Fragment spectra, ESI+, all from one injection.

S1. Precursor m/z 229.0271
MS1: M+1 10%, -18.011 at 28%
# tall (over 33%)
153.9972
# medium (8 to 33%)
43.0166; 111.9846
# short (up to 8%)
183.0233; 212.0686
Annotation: Best ion formula, uncertain: C8H9N2O4S+. A better scan would help confirm this. tR 196 s.

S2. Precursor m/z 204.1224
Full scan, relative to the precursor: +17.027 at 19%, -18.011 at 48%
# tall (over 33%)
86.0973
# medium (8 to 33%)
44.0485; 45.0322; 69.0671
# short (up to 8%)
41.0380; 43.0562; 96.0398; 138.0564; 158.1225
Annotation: The ion is C9H18NO4+. Likely class: Carboxylic acids and derivatives. A better scan would help confirm this. tR 197 s.
Fragment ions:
  41.0380 = C3H5+
  44.0485 = C2H6N+
  45.0322 = C2H5O+
  86.0973 = C5H12N+

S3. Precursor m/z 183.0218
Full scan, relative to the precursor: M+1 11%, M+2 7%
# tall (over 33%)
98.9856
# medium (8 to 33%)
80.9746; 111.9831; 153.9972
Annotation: Reads as inorganic or metal-containing ion. tR 198 s.

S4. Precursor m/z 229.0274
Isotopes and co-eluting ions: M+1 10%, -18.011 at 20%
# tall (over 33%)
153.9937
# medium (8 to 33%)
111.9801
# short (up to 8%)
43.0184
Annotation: The ion is C8H9N2O4S+. A better scan would help confirm this. Some main peaks are unassigned, so the spectrum may be mixed. tR 198 s.

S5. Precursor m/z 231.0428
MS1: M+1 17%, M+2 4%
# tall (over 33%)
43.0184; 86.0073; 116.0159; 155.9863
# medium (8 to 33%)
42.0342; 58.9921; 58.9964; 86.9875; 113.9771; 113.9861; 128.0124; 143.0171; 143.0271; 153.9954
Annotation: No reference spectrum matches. No confident formula. Low-mass fragments fit 43.0184 C2H3O+, 42.0342 C2H4N+. tR 198 s.

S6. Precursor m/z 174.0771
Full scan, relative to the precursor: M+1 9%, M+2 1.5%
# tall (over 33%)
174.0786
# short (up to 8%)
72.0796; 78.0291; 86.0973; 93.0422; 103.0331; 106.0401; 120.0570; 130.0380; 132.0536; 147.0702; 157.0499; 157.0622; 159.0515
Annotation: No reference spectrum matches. No confident formula. Precursor loses NH3 to 157.0499. Low-mass fragments fit 86.0973 C5H12N+, 72.0796 C4H10N+. tR 199 s.

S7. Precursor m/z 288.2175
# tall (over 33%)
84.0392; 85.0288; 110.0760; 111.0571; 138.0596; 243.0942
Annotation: The ion is C15H30NO4+. A better scan would help confirm this. Some main peaks are unassigned, so the spectrum may be mixed. The spectrum may be mixed. tR 200 s.

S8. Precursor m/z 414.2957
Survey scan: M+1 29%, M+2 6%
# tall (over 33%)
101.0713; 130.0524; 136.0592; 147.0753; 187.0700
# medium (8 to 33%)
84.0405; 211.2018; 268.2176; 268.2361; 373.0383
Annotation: Ion C21H40N3O5+, likely [M+H]+ of C21H39N3O5; structure open. Likely class: Carboxylic acids and derivatives. tR 200 s.
Fragment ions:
  101.0713 = C4H9N2O+
  136.0592 = C4H10NO4+
  147.0753 = C5H11N2O3+
  187.0700 = C7H11N2O4+
  268.2361 = C15H30N3O+
Ranked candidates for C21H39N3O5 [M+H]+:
  9% CCCCCCCCCCCCCC(=O)NC(CCC(N)=O)C(=O)NCC(=O)O (in silico)
  8% CCCCCCCCCCCCCC(=O)NCC(=O)NC(CCC(N)=O)C(=O)O (in silico)
  83% something else

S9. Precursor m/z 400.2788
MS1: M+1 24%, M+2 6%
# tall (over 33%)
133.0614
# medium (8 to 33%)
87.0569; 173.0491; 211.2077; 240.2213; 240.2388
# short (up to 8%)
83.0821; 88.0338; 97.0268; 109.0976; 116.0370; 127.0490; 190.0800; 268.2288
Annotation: Ion C20H38N3O5+, likely [M+H]+ of C20H37N3O5; structure open. tR 201 s.
Fragment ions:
  133.0614 = C4H9N2O3+
  268.2288 = C16H30NO2+
Ranked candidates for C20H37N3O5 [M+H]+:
  42% CCCCCCCCCCCCCC(=O)NCC(=O)NC(CC(N)=O)C(=O)O
  6% CCCCCCCCCCCCCC(=O)NC(CC(N)=O)C(=O)NCC(=O)O (in silico)
  52% something else

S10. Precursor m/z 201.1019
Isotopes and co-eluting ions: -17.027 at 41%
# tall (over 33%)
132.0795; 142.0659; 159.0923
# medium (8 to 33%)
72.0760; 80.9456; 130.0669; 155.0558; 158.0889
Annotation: The ion is C12H13N2O+. A better scan would help confirm this. tR 203 s.
Fragment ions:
  132.0795 = C9H10N+ (loss of C3H3NO)
  142.0659 = C10H8N+ (loss of C2H5NO)
  159.0923 = C10H11N2+ (loss of C2H2O)

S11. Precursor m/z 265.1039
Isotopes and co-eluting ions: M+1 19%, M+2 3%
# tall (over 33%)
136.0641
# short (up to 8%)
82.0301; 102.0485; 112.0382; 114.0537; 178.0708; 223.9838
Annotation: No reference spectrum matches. No confident formula. tR 203 s.

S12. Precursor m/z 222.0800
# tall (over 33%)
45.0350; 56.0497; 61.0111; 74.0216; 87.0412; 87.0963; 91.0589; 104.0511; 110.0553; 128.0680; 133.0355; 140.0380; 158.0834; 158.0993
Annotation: The ion is C8H16NO4S+. A better scan would help confirm this. The spectrum may be mixed. tR 204 s.

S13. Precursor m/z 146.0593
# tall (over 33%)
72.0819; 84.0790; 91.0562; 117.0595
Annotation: Best ion formula, uncertain: C9H8NO+. Some main peaks are unassigned, so the spectrum may be mixed. tR 204 s.

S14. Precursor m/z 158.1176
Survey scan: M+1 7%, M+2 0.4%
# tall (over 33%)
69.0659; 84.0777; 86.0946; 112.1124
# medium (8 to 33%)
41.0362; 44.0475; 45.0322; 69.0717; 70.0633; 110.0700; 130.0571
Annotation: Ion C8H16NO2+, likely [M+H]+ of C8H15NO2; structure open. Some main peaks are unassigned, so the spectrum may be mixed. tR 204 s.

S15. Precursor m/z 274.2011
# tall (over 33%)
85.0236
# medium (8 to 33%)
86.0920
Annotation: The ion is C14H28NO4+. A better scan would help confirm this. Some main peaks are unassigned, so the spectrum may be mixed. The spectrum may be mixed. tR 204 s.

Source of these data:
Source: Homo sapiens
Mass spectrometer: ABI Sciex 6600 TripleTOF
Sample metadata: material: Cultured cells; genotype: circLARP2 knockout; strain: PLC/PRF/5 (PLC) hepatocellular carcinoma cell line; chromatography: HILIC; ACQUITY UPLC BEH Amide (100 x 2.1mm,1.7um)
Study: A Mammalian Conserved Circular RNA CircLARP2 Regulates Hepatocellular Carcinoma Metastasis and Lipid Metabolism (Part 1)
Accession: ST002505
